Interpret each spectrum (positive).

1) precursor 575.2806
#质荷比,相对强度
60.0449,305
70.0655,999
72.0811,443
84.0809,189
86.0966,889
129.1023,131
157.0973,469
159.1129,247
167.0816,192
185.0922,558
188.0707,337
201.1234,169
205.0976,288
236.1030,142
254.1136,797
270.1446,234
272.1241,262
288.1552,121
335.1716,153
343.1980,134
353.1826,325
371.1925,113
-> By mass alone: 167.0816 C8H11N2O2+, 159.1129 C7H15N2O2+, 157.0973 C7H13N2O2+, 129.1023 C6H13N2O+, 86.0966 C5H12N+, 84.0809 C5H10N+, 72.0811 C4H10N+, 70.0655 C4H8N+, 60.0449 C2H6NO+. Possible markers: 86.0966 (leucine or isoleucine immonium), 84.0809 (lysine or pipecolate immonium), 70.0655 (proline immonium). RT 171 s.

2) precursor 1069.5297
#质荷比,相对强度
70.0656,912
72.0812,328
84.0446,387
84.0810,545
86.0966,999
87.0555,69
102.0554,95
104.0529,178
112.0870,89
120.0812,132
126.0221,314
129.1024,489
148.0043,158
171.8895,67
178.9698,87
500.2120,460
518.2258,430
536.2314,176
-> By mass alone: 129.1024 C6H13N2O+, 120.0812 C8H10N+, 112.0870 C5H10N3+, 102.0554 C4H8NO2+, 87.0555 C3H7N2O+, 86.0966 C5H12N+, 84.0810 C5H10N+, 84.0446 C4H6NO+, 72.0812 C4H10N+, 70.0656 C4H8N+. Possible markers: 86.0966 (leucine or isoleucine immonium), 84.0810 (lysine or pipecolate immonium), 84.0446 (glutamate or glutamine fragment). RT 220 s.

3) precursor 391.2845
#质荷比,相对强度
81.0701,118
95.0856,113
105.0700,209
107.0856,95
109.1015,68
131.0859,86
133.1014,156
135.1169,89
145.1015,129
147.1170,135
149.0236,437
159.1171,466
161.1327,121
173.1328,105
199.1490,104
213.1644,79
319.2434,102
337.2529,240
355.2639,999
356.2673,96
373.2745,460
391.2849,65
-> [M+H-H2O]+ of C24H40O5; probably cholic acid, CC(CCC(=O)O)C1CCC2C3C(O)CC4CC(O)CCC4(C)C3CC(O)C12C or a near isomer. Likely class: Steroids and steroid derivatives. RT 278 s.
Peaks: 81.0701 C6H9+ | 95.0856 C7H11+ | 105.0700 C8H9+ | 107.0856 C8H11+ | 109.1015 C8H13+ | 131.0859 C10H11+ | 133.1014 C10H13+ | 135.1169 C10H15+ | 145.1015 C11H13+ | 147.1170 C11H15+ | 149.0236 C8H5O3+ | 159.1171 C12H15+ | 161.1327 C12H17+ | 173.1328 C13H17+ | 199.1490 C15H19+ | 213.1644 C16H21+ | 319.2434 C24H31+ (H8O4 lost) | 337.2529 C24H33O+ (3 H2O lost) | 355.2639 C24H35O2+ (2 H2O lost) | 373.2745 C24H37O3+ (H2O lost) | 391.2849 precursor
Structure candidates, most likely first: cholic acid, CC(CCC(=O)O)C1CCC2C3C(O)CC4CC(O)CCC4(C)C3CC(O)C12C as [M+H-H2O]+: 45% | 3beta-Hydroxy-11-oxo-5beta-cholan-24-oic Acid, CC(CCC(=O)O)C1CCC2C3CCC4CC(O)CCC4(C)C3C(=O)CC12C as [M+H]+: 5% | 3alpha,12beta-Dihydroxy-5beta-chol-9(11)-en-24-oic Acid, CC(CCC(=O)O)C1CCC2C3CCC4CC(O)CCC4(C)C3=CC(O)C12C as [M+H]+: 5% | none of these: 45%

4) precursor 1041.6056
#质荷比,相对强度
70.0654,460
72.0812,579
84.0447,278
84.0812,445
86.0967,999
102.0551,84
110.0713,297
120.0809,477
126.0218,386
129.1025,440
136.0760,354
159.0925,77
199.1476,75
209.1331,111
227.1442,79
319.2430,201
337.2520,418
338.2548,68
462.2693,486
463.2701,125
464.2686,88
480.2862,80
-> By mass alone: 136.0760 C8H10NO+, 129.1025 C6H13N2O+, 120.0809 C8H10N+, 110.0713 C5H8N3+, 102.0551 C4H8NO2+, 86.0967 C5H12N+, 84.0812 C5H10N+, 84.0447 C4H6NO+, 72.0812 C4H10N+, 70.0654 C4H8N+. Possible markers: 136.0760 (tyrosine immonium), 120.0809 (phenylalanine immonium), 110.0713 (histidine immonium). RT 252 s.

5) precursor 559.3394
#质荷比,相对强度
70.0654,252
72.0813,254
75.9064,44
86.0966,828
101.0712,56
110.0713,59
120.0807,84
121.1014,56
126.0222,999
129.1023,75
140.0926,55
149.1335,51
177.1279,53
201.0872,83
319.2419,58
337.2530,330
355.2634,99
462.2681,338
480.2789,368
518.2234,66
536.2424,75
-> Ion formula probably C28H51N2O7S+. RT 219 s.
Peaks: 70.0654 C4H8N+ | 72.0813 C4H10N+ | 86.0966 C5H12N+ | 101.0712 C4H9N2O+ | 120.0807 C8H10N+ | 121.1014 C9H13+ | 126.0222 C2H8NO3S+ | 129.1023 C6H13N2O+ | 149.1335 C11H17+ | 177.1279 C12H17O+ | 201.0872 C8H13N2O4+ | 319.2419 C16H35N2O2S+ | 337.2530 C16H37N2O3S+ | 462.2681 C26H40NO4S+ (C2H11NO3 lost) | 480.2789 C26H42NO5S+ (C2H9NO2 lost)
Structure candidates for C28H47NO7S [M+NH4]+, most likely first: CC(CCC(=O)NCCS(=O)(=O)O)C1CCC2C3C(=O)CC4CC(OCCO)CCC4(C)C3CCC12C (in silico): 11% | none of these: 89%

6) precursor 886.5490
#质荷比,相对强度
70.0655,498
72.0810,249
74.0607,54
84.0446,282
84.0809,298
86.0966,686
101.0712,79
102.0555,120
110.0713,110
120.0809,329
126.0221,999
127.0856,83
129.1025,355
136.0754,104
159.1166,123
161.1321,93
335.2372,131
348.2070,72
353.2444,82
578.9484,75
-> By mass alone: 161.1321 C12H17+, 159.1166 C12H15+, 136.0754 C8H10NO+, 129.1025 C6H13N2O+, 120.0809 C8H10N+, 110.0713 C5H8N3+, 102.0555 C4H8NO2+, 101.0712 C4H9N2O+, 86.0966 C5H12N+, 84.0809 C5H10N+, 84.0446 C4H6NO+, 74.0607 C3H8NO+, 72.0810 C4H10N+, 70.0655 C4H8N+. Possible markers: 120.0809 (phenylalanine immonium), 86.0966 (leucine or isoleucine immonium), 84.0809 (lysine or pipecolate immonium). RT 234 s.

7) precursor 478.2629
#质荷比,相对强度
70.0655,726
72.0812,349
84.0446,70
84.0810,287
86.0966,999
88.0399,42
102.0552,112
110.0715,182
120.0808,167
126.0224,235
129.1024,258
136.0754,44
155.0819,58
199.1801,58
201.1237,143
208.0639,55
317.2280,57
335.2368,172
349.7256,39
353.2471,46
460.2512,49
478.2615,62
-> Ion formula probably C26H40NO5S+. Possibly formed in the source. RT 199 s.
Peaks: 70.0655 C4H8N+ | 72.0812 C4H10N+ | 84.0446 C4H6NO+ | 84.0810 C5H10N+ | 86.0966 C5H12N+ | 88.0399 C3H6NO2+ | 102.0552 C4H8NO2+ | 120.0808 C8H10N+ | 126.0224 C2H8NO3S+ | 136.0754 C8H10NO+ | 208.0639 C7H14NO4S+ | 335.2368 C24H31O+ | 353.2471 C24H33O2+ | 460.2512 C26H38NO4S+ (H2O lost) | 478.2615 precursor

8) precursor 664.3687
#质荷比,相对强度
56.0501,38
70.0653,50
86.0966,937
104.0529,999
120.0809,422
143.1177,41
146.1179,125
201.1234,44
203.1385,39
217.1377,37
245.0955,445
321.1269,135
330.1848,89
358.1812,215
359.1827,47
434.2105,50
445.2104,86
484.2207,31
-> Ion formula probably C28H54N7O9S+. This ion alone may not settle the call. RT 243 s.
Peaks: 70.0653 C4H8N+ | 86.0966 C5H12N+ | 104.0529 C4H10NS+ | 120.0809 C8H10N+ | 143.1177 C7H15N2O+ | 146.1179 C7H16NO2+ | 201.1234 C9H17N2O3+

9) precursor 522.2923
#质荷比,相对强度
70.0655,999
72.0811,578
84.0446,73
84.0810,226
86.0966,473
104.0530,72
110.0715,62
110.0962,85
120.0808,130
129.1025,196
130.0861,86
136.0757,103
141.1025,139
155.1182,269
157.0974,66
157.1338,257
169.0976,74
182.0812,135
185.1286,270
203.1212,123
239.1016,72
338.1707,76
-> By mass alone: 169.0976 C8H13N2O2+, 157.1338 C8H17N2O+, 157.0974 C7H13N2O2+, 155.1182 C8H15N2O+, 141.1025 C7H13N2O+, 136.0757 C8H10NO+, 130.0861 C6H12NO2+, 129.1025 C6H13N2O+, 120.0808 C8H10N+, 110.0962 C7H12N+, 110.0715 C5H8N3+, 86.0966 C5H12N+, 84.0810 C5H10N+, 84.0446 C4H6NO+, 72.0811 C4H10N+, 70.0655 C4H8N+. Possible markers: 86.0966 (leucine or isoleucine immonium), 84.0810 (lysine or pipecolate immonium), 70.0655 (proline immonium). Formula candidates: C25H40N5O7+ 0.28. RT 160 s.

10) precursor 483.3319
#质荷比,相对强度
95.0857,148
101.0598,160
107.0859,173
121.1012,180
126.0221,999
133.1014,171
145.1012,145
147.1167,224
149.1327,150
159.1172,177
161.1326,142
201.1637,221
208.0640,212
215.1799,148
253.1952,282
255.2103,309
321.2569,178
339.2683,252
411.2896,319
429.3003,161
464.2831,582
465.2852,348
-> Likely formula C27H46O7 ([M+H]+, ion C27H47O7+). Likely class: Steroids and steroid derivatives. This scan alone may not settle the call. RT 257 s.
Peaks: 95.0857 C7H11+ | 101.0598 C5H9O2+ | 107.0859 C8H11+ | 121.1012 C9H13+ | 133.1014 C10H13+ | 145.1012 C11H13+ | 147.1167 C11H15+ | 149.1327 C11H17+ | 159.1172 C12H15+ | 161.1326 C12H17+ | 201.1637 C15H21+ | 215.1799 C16H23+ | 253.1952 C19H25+ | 255.2103 C19H27+ | 321.2569 C24H33+ | 339.2683 C24H35O+ | 411.2896 C27H39O3+ (H8O4 lost) | 429.3003 C27H41O4+ (3 H2O lost)

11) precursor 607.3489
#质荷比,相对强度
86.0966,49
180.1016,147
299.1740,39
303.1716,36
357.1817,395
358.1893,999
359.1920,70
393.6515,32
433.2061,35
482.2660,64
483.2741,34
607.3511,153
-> Ion formula probably C34H47N4O6+. RT 250 s.
Peaks: 86.0966 C5H12N+ | 180.1016 C10H14NO2+ | 357.1817 C20H25N2O4+ | 358.1893 C20H26N2O4+• | 482.2660 C27H36N3O5+ | 607.3511 precursor
Structure candidates for C34H46N4O6 [M+H]+, most likely first: CCC1=C(C)C(Cc2[nH]c(C=C3N=C(CC4NC(=O)C(C)C4CC)C(C)=C3CCC(=O)O)c(CCC(=O)OC)c2C)NC1=O (in silico): 14% | CCC1=C(C)C(Cc2[nH]c(C=C3N=C(CC4NC(=O)C(C)C4CC)C(C)=C3CCC(=O)OC)c(CCC(=O)O)c2C)NC1=O (in silico): 3% | none of these: 83%

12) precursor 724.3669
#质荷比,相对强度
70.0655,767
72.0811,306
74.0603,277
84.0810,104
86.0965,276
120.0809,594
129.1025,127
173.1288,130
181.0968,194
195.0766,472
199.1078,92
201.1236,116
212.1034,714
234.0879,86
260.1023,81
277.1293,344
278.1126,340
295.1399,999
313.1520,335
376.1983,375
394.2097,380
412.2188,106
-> By mass alone: 173.1288 C8H17N2O2+, 129.1025 C6H13N2O+, 120.0809 C8H10N+, 86.0965 C5H12N+, 84.0810 C5H10N+, 74.0603 C3H8NO+, 72.0811 C4H10N+, 70.0655 C4H8N+. Possible markers: 120.0809 (phenylalanine immonium), 86.0965 (leucine or isoleucine immonium), 70.0655 (proline immonium). RT 211 s.

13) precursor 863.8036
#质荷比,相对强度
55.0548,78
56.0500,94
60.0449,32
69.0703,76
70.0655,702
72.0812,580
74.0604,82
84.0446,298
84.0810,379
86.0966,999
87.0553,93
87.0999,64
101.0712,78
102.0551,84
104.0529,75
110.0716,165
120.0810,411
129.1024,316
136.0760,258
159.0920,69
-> By mass alone: 159.0920 C10H11N2+, 136.0760 C8H10NO+, 129.1024 C6H13N2O+, 120.0810 C8H10N+, 110.0716 C5H8N3+, 102.0551 C4H8NO2+, 101.0712 C4H9N2O+, 87.0553 C3H7N2O+, 86.0966 C5H12N+, 84.0810 C5H10N+, 84.0446 C4H6NO+, 74.0604 C3H8NO+, 72.0812 C4H10N+, 70.0655 C4H8N+, 69.0703 C5H9+, 56.0500 C3H6N+, 55.0548 C4H7+. Possible markers: 136.0760 (tyrosine immonium), 120.0810 (phenylalanine immonium), 110.0716 (histidine immonium). RT 279 s.

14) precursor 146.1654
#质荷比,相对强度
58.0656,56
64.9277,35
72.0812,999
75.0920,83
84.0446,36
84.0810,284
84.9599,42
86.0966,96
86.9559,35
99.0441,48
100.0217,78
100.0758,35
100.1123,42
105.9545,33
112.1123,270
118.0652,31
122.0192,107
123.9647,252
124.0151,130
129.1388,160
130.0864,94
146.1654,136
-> Likely spermidine, NCCCCNCCCN (C7H19N3, [M+H]+). Likely class: Organonitrogen compounds. This scan alone may not settle the call. RT 96 s.
Peaks: 58.0656 C3H8N+ (C4H12N2 lost) | 72.0812 C4H10N+ from *CCCCN | 75.0920 C3H11N2+ (C4H9N lost) | 86.0966 C5H12N+ (C2H8N2 lost) | 100.1123 C6H14N+ (CH6N2 lost) | 129.1388 C7H17N2+ (NH3 lost) | 146.1654 precursor
Structure candidates for C7H19N3 [M+H]+, most likely first: spermidine, NCCCCNCCCN: 78% | none of these: 22%

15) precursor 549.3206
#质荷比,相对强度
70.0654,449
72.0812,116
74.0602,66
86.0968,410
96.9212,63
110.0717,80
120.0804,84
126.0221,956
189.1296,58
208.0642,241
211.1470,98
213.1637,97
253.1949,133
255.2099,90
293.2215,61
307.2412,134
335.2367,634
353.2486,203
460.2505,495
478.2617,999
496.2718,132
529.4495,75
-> Ion formula probably C26H49N2O8S+. Likely class: Steroids and steroid derivatives. RT 228 s.
Peaks: 70.0654 C4H8N+ | 72.0812 C4H10N+ | 74.0602 C3H8NO+ | 86.0968 C5H12N+ | 120.0804 C8H10N+ | 126.0221 C2H8NO3S+ | 208.0642 C7H14NO4S+ | 213.1637 C16H21+ | 253.1949 C19H25+ | 307.2412 C15H35N2O2S+ | 353.2486 C24H33O2+ | 460.2505 C26H38NO4S+ (H11NO4 lost) | 478.2617 C26H40NO5S+ (H9NO3 lost) | 496.2718 C26H42NO6S+ (2 H2O + NH3 lost)
Structure candidates for C26H45NO8S [M+NH4]+, most likely first: CC(CCC(=O)NCCS(=O)(=O)O)C1CCC2C3C(O)CC4C(O)C(O)CCC4(C)C3CC(O)C12C: 7% | CC(CCC(=O)NCCS(=O)(=O)O)C1CCC2(O)C3C(O)CC4CC(O)CC(O)C4(C)C3CCC12C: 5% | none of these: 88%

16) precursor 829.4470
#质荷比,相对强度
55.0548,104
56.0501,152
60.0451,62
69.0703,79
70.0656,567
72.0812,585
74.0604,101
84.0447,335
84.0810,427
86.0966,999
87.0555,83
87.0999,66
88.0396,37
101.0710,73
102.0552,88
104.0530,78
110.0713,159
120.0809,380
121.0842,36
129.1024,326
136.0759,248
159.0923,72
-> By mass alone: 159.0923 C10H11N2+, 136.0759 C8H10NO+, 129.1024 C6H13N2O+, 120.0809 C8H10N+, 110.0713 C5H8N3+, 102.0552 C4H8NO2+, 101.0710 C4H9N2O+, 87.0555 C3H7N2O+, 86.0966 C5H12N+, 84.0810 C5H10N+, 84.0447 C4H6NO+, 74.0604 C3H8NO+, 72.0812 C4H10N+, 70.0656 C4H8N+, 69.0703 C5H9+, 56.0501 C3H6N+, 55.0548 C4H7+. Possible markers: 136.0759 (tyrosine immonium), 120.0809 (phenylalanine immonium), 110.0713 (histidine immonium). RT 281 s.

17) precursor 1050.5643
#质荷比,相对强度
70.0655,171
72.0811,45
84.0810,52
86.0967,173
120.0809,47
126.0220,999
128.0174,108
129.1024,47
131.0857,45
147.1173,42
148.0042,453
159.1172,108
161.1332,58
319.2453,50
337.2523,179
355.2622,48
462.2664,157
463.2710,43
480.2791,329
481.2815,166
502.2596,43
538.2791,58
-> By mass alone: 161.1332 C12H17+, 159.1172 C12H15+, 86.0967 C5H12N+, 84.0810 C5H10N+, 70.0655 C4H8N+. Possible markers: 86.0967 (leucine or isoleucine immonium), 70.0655 (proline immonium). RT 230 s.

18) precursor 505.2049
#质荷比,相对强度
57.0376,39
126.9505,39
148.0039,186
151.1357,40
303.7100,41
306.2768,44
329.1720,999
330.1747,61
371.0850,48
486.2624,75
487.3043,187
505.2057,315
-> Likely formula C24H34O10 ([M+Na]+, ion C24H34NaO10+). RT 256 s.
Peaks: 329.1720 C18H26NaO4+ | 505.2057 precursor

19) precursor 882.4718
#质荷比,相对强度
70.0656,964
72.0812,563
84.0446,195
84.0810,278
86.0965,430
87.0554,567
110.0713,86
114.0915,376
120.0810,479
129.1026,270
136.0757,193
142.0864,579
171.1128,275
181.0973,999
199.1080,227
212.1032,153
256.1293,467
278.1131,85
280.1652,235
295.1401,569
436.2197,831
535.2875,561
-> By mass alone: 171.1128 C8H15N2O2+, 142.0864 C7H12NO2+, 136.0757 C8H10NO+, 129.1026 C6H13N2O+, 120.0810 C8H10N+, 114.0915 C6H12NO+, 110.0713 C5H8N3+, 87.0554 C3H7N2O+, 86.0965 C5H12N+, 84.0810 C5H10N+, 84.0446 C4H6NO+, 72.0812 C4H10N+, 70.0656 C4H8N+. Possible markers: 136.0757 (tyrosine immonium), 120.0810 (phenylalanine immonium), 86.0965 (leucine or isoleucine immonium). RT 254 s.

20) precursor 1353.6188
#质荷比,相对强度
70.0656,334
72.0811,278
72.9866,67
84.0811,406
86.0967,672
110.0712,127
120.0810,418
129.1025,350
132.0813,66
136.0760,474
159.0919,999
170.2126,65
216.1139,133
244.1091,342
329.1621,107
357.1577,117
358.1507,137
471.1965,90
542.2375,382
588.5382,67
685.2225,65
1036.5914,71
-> By mass alone: 159.0919 C10H11N2+, 136.0760 C8H10NO+, 132.0813 C9H10N+, 129.1025 C6H13N2O+, 120.0810 C8H10N+, 110.0712 C5H8N3+, 86.0967 C5H12N+, 84.0811 C5H10N+, 72.0811 C4H10N+, 70.0656 C4H8N+. Possible markers: 159.0919 (tryptophan immonium), 136.0760 (tyrosine immonium), 120.0810 (phenylalanine immonium). RT 260 s.

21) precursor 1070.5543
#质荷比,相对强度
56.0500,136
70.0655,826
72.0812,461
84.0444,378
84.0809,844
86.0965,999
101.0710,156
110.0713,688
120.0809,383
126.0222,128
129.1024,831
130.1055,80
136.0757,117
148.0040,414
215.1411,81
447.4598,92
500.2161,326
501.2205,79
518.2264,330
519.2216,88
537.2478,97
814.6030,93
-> By mass alone: 136.0757 C8H10NO+, 129.1024 C6H13N2O+, 120.0809 C8H10N+, 110.0713 C5H8N3+, 101.0710 C4H9N2O+, 86.0965 C5H12N+, 84.0809 C5H10N+, 84.0444 C4H6NO+, 72.0812 C4H10N+, 70.0655 C4H8N+, 56.0500 C3H6N+. Possible markers: 120.0809 (phenylalanine immonium), 110.0713 (histidine immonium), 86.0965 (leucine or isoleucine immonium). RT 229 s.

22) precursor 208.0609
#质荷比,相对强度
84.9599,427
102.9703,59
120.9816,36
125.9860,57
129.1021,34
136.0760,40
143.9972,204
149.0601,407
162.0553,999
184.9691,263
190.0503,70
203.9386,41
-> Likely calcium adduct ion: CaC4H14N3O4+. RT 93 s.
